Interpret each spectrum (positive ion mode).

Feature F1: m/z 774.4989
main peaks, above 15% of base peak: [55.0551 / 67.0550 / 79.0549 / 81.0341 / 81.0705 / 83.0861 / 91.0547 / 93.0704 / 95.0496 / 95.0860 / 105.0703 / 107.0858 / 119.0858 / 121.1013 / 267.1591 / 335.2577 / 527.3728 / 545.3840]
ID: Fragments with one fitting formula: 121.1013 C9H13+, 119.0858 C9H11+, 107.0858 C8H11+, 105.0703 C8H9+, 95.0860 C7H11+, 95.0496 C6H7O+, 93.0704 C7H9+, 91.0547 C7H7+, 83.0861 C6H11+. Often a marker: 91.0547 (benzyl or tropylium); isomers are possible. Energy setting: 27.5.

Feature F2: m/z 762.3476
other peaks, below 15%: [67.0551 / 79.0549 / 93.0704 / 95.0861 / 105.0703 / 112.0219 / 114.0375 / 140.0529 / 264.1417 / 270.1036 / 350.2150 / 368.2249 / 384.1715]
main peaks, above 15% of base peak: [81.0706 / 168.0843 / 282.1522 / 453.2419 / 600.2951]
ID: Precursor loses C6H10O5 to 600.2951. Fragments with one fitting formula: 105.0703 C8H9+, 95.0861 C7H11+, 93.0704 C7H9+. Energy setting: 27.5.

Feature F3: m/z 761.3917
other peaks, below 15%: [61.0292 [C2H5O2+] / 67.0550 [C5H7+] / 69.0343 [C4H5O+] / 71.0498 [C4H7O+] / 73.0292 [C3H5O2+] / 79.0549 [C6H7+] / 81.0341 [C5H5O+] / 81.0706 [C6H9+] / 85.0291 [C4H5O2+] / 91.0548 [C7H7+] / 93.0705 [C7H9+] / 97.0290 [C5H5O2+] / 105.0700 [C8H9+] / 121.1015 [C9H13+] / 149.0964 [C10H13O+] / 283.1517 [C13H24NaO5+]]
main peaks, above 15% of base peak: [501.2305 [C22H38NaO11+] / 761.3923 [C35H62NaO16+ precursor]]
ID: Likely formula C35H62O16 ([M+Na]+, ion C35H62NaO16+). Energy setting: 27.5.

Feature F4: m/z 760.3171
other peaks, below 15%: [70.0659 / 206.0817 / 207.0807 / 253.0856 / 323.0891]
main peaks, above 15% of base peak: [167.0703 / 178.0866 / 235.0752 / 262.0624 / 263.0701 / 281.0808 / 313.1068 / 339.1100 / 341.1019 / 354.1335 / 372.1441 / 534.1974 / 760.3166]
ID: Unassigned. Energy setting: 27.5.

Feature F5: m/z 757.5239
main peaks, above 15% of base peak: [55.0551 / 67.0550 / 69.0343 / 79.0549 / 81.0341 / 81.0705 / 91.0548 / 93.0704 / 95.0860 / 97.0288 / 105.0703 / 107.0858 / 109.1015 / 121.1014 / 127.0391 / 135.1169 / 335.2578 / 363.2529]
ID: Fragments with one fitting formula: 135.1169 C10H15+, 127.0391 C6H7O3+, 121.1014 C9H13+, 109.1015 C8H13+, 107.0858 C8H11+, 105.0703 C8H9+, 97.0288 C5H5O2+, 95.0860 C7H11+, 93.0704 C7H9+, 91.0548 C7H7+. Often a marker: 91.0548 (benzyl or tropylium); isomers are possible. Energy setting: 27.5.

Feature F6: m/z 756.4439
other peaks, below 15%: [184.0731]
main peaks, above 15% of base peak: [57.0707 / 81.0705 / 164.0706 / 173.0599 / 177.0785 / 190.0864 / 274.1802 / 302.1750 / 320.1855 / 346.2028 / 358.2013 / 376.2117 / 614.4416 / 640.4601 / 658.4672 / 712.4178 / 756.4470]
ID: Precursor loses H3PO4 to 658.4672. Fragments with one fitting formula: 81.0705 C6H9+. Candidate ion formulas, none certain: C39H67NO11P+ (89% of fragment height). Energy setting: 27.5.

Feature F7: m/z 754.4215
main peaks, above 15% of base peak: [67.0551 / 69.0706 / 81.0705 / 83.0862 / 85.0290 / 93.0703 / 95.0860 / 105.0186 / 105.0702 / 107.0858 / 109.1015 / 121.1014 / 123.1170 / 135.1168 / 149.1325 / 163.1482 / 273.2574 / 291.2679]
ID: Fragments with one fitting formula: 163.1482 C12H19+, 149.1325 C11H17+, 135.1168 C10H15+, 123.1170 C9H15+, 121.1014 C9H13+, 109.1015 C8H13+, 107.0858 C8H11+, 105.0702 C8H9+, 105.0186 C3H5O4+, 95.0860 C7H11+, 93.0703 C7H9+. Energy setting: 27.5.

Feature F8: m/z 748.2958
other peaks, below 15%: [91.0548 [C7H7+] / 103.0546 [C8H7+] / 115.0544 [C9H7+] / 145.0648 [C10H9O+] / 160.0520 [C10H8O2+•] / 173.0599 [C11H9O2+] / 209.0808 [C11H13O4+] / 235.0967 [C13H15O4+]]
main peaks, above 15% of base peak: [81.0341 [C5H5O+] / 107.0496 [C7H7O+] / 121.0650 [C8H9O+] / 137.0598 [C8H9O2+] / 145.0285 [C9H5O2+] / 167.0703 [C9H11O3+] / 175.0754 [C11H11O2+] / 177.0547 [C10H9O3+] / 187.0755 [C12H11O2+] / 520.1971 [C29H30NO8+]]
ID: Ion formula probably C40H46NO13+. Energy setting: 27.5.

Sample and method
Study organism: Portulaca oleracea
Instrument: Q Exactive
Project: Reference metabolome of Portulaca oleracea, several tissues, redundant spectra removed
